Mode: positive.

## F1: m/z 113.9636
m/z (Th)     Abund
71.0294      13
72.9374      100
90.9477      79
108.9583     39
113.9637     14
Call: Reads as iron adduct ion (FeC2H4NO+). (p = 0.97). tR 9.4 min.

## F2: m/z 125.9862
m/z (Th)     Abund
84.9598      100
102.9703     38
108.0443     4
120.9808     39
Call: Reads as calcium adduct ion (CaC3H4NO2+). (p = 0.65). tR 9.5 min.

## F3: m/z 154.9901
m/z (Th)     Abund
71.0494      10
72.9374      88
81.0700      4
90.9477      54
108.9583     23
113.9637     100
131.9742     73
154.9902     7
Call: Likely inorganic or metal-containing ion. (p = 0.80). tR 10.6 min.

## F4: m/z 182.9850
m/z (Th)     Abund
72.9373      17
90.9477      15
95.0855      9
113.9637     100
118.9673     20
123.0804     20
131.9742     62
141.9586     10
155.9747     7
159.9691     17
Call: Likely inorganic or metal-containing ion. (p = 0.80). tR 9.8 min.

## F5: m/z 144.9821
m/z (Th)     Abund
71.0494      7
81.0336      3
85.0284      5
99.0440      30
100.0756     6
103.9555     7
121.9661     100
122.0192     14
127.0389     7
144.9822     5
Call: Likely inorganic or metal-containing ion. (p = 0.80). tR 9.3 min.

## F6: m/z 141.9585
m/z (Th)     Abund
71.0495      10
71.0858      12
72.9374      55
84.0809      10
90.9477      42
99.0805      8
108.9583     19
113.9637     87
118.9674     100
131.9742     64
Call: Likely inorganic or metal-containing ion. (p = 0.80). tR 9.8 min.

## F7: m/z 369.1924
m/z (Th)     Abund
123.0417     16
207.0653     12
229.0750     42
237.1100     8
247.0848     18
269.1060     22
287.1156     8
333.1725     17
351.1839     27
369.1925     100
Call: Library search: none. No confident formula. Losses from the precursor: 2 H2O to 333.1725. tR 10.0 min.

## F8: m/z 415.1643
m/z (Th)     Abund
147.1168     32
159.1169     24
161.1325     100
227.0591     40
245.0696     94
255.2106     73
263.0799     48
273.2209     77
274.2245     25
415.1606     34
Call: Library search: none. No confident formula. Low-mass fragments fit 161.1325 C12H17+, 159.1169 C12H15+, 147.1168 C11H15+. tR 9.1 min.

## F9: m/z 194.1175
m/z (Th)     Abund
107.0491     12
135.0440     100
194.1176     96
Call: [M]+ of C11H16NO2; a weak lead is (4-carboxyphenyl)methyl-trimethylazanium, C[N+](C)(C)Cc1ccc(C(=O)O)cc1 or something close to it. (p = 0.52). tR 10.0 min.
Peaks: 107.0491: C7H7O+; 135.0440: C8H7O2+; 194.1176: C11H16NO2+ (precursor)
Chance of each structure for C11H16NO2 [M]+: (4-carboxyphenyl)methyl-trimethylazanium, C[N+](C)(C)Cc1ccc(C(=O)O)cc1 (0.45); (3-carboxyphenyl)methyl-trimethylazanium, C[N+](C)(C)Cc1cccc(C(=O)O)c1 (0.06); something else (0.49)

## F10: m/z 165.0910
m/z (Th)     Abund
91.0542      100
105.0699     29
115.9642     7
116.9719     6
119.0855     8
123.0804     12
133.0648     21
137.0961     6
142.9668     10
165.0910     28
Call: Likely formula C10H12O2 ([M+H]+, ion C10H13O2+). (p = 0.73). tR 9.9 min.
Peaks: 91.0542: C7H7+; 105.0699: C8H9+; 119.0855: C9H11+; 123.0804: C8H11O+; 133.0648: C9H9O+; 137.0961: C9H13O+; 165.0910: C10H13O2+ (precursor)
Chance of each structure for C10H12O2 [M+H]+: Methyl 3-phenylpropionate, COC(=O)CCc1ccccc1 (0.27); something else (0.73)

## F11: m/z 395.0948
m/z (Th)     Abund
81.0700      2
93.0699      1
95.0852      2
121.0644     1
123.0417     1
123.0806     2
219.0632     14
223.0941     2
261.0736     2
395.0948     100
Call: Likely formula C16H20O10 ([M+Na]+, ion C16H20NaO10+). (p = 0.76). tR 9.5 min.
Peaks: 81.0700: C6H9+; 93.0699: C7H9+; 95.0852: C7H11+; 121.0644: C8H9O+; 123.0417: C5H8NaO2+; 123.0806: C8H11O+; 219.0632: C10H12NaO4+; 223.0941: C10H16NaO4+; 261.0736: C12H14NaO5+; 395.0948: C16H20NaO10+ (precursor)

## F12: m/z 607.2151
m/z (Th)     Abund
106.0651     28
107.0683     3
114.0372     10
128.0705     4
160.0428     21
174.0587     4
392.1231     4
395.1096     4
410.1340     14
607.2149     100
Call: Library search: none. No confident formula. Low-mass fragments fit 106.0651 C7H8N+. tR 9.3 min.

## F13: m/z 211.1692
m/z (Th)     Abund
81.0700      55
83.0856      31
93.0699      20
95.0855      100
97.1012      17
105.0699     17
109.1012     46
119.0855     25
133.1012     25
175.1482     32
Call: Probably FA 13:1;O, C13H24O3, as [M+H-H2O]+. (p = 0.73). tR 10.5 min.
Peaks: 81.0700: C6H9+; 83.0856: C6H11+; 93.0699: C7H9+; 95.0855: C7H11+; 97.1012: C7H13+; 105.0699: C8H9+; 109.1012: C8H13+; 133.1012: C10H13+; 175.1482: C13H19+

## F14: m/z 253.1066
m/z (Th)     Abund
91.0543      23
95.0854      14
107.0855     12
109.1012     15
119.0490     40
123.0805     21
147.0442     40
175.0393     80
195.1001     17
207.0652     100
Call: [M+H]+ of C13H16O5; best candidate, uncertain: ethyl (E)-3-(4-hydroxy-3,5-dimethoxyphenyl)prop-2-enoate, CCOC(=O)C=Cc1cc(OC)c(O)c(OC)c1. Class: Cinnamic acids and derivatives. (p = 0.60). tR 10.3 min.
Peaks: 91.0543: C7H7+; 95.0854: C7H11+; 107.0855: C8H11+; 109.1012: C8H13+; 119.0490: C8H7O+; 123.0805: C8H11O+; 147.0442: C9H7O2+; 175.0393: C10H7O3+; 207.0652: C11H11O4+
Chance of each structure for C13H16O5 [M+H]+: ethyl (E)-3-(4-hydroxy-3,5-dimethoxyphenyl)prop-2-enoate, CCOC(=O)C=Cc1cc(OC)c(O)c(OC)c1 (0.60); something else (0.40)

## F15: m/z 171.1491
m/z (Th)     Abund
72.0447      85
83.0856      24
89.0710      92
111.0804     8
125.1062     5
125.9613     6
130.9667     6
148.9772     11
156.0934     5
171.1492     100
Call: [M+H]+ of C9H18N2O; best candidate, uncertain: 3-Cyclohexyl-1,1-dimethylurea, CN(C)C(=O)NC1CCCCC1. (p = 0.54). tR 9.5 min.
Peaks: 72.0447: C3H6NO+; 83.0856: C6H11+; 89.0710: C3H9N2O+; 111.0804: C7H11O+; 171.1492: C9H19N2O+ (precursor)
Chance of each structure for C9H18N2O [M+H]+: 3-Cyclohexyl-1,1-dimethylurea, CN(C)C(=O)NC1CCCCC1 (0.54); something else (0.46)

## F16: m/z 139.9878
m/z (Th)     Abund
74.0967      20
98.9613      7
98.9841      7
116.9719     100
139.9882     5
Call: Likely inorganic or metal-containing ion. (p = 0.80). tR 10.9 min.

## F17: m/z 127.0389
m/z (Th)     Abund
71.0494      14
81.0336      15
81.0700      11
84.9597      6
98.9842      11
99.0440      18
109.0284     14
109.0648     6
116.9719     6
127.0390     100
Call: Ion formula C6H7O3+; adduct and structure open. This scan alone may not settle the call. (p = 0.98). tR 10.5 min.
Peaks: 71.0494: C4H7O+; 81.0336: C5H5O+; 99.0440: C5H7O2+; 109.0284: C6H5O2+; 127.0390: C6H7O3+ (precursor)

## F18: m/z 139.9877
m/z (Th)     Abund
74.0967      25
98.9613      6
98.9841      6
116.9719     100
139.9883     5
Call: Likely inorganic or metal-containing ion. (p = 0.80). tR 10.1 min.

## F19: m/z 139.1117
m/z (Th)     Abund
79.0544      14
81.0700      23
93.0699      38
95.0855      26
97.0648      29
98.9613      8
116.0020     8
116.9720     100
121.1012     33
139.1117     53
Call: Ion formula C9H15O+; adduct and structure open. (p = 1.00). tR 9.2 min.
Peaks: 79.0544: C6H7+; 81.0700: C6H9+; 93.0699: C7H9+; 95.0855: C7H11+; 97.0648: C6H9O+; 121.1012: C9H13+; 139.1117: C9H15O+ (precursor)

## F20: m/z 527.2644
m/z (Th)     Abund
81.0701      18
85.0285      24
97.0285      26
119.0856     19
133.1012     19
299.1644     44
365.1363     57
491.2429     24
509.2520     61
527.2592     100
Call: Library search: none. No confident formula. Losses from the precursor: 2 H2O to 491.2429. Low-mass fragments fit 133.1012 C10H13+, 119.0856 C9H11+, 97.0285 C5H5O2+, 85.0285 C4H5O2+, 81.0701 C6H9+. tR 9.3 min.

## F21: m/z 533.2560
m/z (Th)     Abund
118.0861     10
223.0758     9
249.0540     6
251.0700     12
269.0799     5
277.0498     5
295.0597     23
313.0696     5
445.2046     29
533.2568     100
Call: Likely formula C23H42O12 ([M+Na]+, ion C23H42NaO12+). (p = 0.73). tR 9.4 min.
Peaks: 223.0758: C15H11O2+; 249.0540: C16H9O3+; 251.0700: C16H11O3+; 269.0799: C16H13O4+; 533.2568: C23H42NaO12+ (precursor)

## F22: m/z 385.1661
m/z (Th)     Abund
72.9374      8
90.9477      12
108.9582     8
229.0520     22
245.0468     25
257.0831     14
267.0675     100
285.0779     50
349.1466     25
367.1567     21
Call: Reads as iron adduct ion (FeC18H33O5+). (p = 0.80). tR 9.9 min.

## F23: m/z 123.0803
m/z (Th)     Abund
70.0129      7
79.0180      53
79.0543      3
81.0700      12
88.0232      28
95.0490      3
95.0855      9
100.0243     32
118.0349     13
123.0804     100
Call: Likely formula C8H10O ([M+H]+, ion C8H11O+). tR 9.7 min.

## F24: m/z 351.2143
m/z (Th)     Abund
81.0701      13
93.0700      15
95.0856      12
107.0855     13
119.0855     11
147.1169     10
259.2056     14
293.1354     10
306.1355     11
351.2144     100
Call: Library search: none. No confident formula. Low-mass fragments fit 147.1169 C11H15+, 119.0855 C9H11+, 107.0855 C8H11+, 95.0856 C7H11+, 93.0700 C7H9+, 81.0701 C6H9+. tR 9.8 min.

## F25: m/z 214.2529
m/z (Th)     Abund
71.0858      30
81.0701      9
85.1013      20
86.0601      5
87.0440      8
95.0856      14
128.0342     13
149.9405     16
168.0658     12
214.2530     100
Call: Ion formula C14H32N+; adduct and structure open. tR 10.0 min.

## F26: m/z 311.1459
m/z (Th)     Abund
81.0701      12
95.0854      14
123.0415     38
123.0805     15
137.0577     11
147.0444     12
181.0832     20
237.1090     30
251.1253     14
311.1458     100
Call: Best ion formula, uncertain: C14H24NaO6+. (p = 0.86). tR 9.8 min.
Peaks: 81.0701: C6H9+; 95.0854: C7H11+; 123.0415: C5H8NaO2+; 123.0805: C8H11O+; 137.0577: C6H10NaO2+; 147.0444: C9H7O2+; 181.0832: C8H14NaO3+; 237.1090: C11H18NaO4+; 251.1253: C12H20NaO4+; 311.1458: C14H24NaO6+ (precursor)

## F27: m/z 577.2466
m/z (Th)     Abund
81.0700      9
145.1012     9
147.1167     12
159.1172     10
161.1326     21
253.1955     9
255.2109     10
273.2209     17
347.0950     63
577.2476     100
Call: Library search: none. Formula candidates: C24H42NaO14+, score 0.13. Low-mass fragments fit 161.1326 C12H17+, 159.1172 C12H15+, 147.1167 C11H15+, 145.1012 C11H13+, 81.0700 C6H9+. tR 9.1 min.

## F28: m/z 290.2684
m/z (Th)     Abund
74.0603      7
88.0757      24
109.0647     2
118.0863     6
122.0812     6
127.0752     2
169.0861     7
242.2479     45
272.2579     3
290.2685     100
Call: Best ion formula, uncertain: C16H36NO3+. (p = 0.50). tR 9.5 min.
Peaks: 74.0603: C3H8NO+; 88.0757: C4H10NO+; 109.0647: C7H9O+; 118.0863: C5H12NO2+; 122.0812: C4H12NO3+; 127.0752: C7H11O2+; 242.2479: C15H32NO+; 272.2579: C16H34NO2+; 290.2685: C16H36NO3+ (precursor)
Chance of each structure for C16H36NO3 [M]+: dodecyl-hydroxy-bis(2-hydroxyethyl)azanium, CCCCCCCCCCCC[N+](O)(CCO)CCO (0.43); something else (0.57)

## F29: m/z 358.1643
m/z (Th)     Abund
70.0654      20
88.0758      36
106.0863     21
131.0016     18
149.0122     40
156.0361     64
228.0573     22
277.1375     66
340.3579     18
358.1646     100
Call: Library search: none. No confident formula. Low-mass fragments fit 106.0863 C4H12NO2+, 88.0758 C4H10NO+, 70.0654 C4H8N+. Commonly read as 70.0654 (proline immonium), though other structures fit. tR 11.1 min.

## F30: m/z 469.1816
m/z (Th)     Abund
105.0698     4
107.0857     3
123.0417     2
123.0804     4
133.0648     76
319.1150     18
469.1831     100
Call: Best ion formula, uncertain: C24H30NaO8+. (p = 0.54). tR 10.3 min.
Peaks: 105.0698: C8H9+; 107.0857: C8H11+; 123.0804: C8H11O+; 133.0648: C9H9O+; 319.1150: C15H20NaO6+; 469.1831: C24H30NaO8+ (precursor)

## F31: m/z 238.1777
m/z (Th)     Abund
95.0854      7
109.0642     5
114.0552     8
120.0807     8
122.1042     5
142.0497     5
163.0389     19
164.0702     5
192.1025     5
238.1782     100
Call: Ion formula C12H25NNaO2+; adduct and structure open. This ion alone may not settle the call. tR 9.7 min.

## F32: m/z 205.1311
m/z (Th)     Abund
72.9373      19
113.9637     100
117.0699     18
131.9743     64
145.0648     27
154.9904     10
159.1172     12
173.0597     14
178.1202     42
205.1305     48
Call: Best ion formula, uncertain: C10H18N2NaO+. Much of the strong signal is not assigned to this ion. tR 9.6 min.

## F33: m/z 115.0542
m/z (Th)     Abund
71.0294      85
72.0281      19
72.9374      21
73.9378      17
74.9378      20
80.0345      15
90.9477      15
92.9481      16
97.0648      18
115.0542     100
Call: Ion formula C9H7+; adduct and structure open. Possibly formed in the source. Much of the strong signal is not assigned to this ion. tR 10.1 min.

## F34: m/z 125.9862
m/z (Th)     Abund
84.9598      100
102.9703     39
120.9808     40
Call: Reads as calcium adduct ion (CaC3H4NO2+). (p = 0.65). tR 10.4 min.

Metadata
Organism: Solanum lycopersicum
MS platform: Q Exactive
Method: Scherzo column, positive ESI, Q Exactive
Material: Seedling
Extract: methanol-water (1:1)
Time: 2 days post planting
Project: Tomato Endophyte Positive Mode
Tags: Tomato, Endophyte
MassIVE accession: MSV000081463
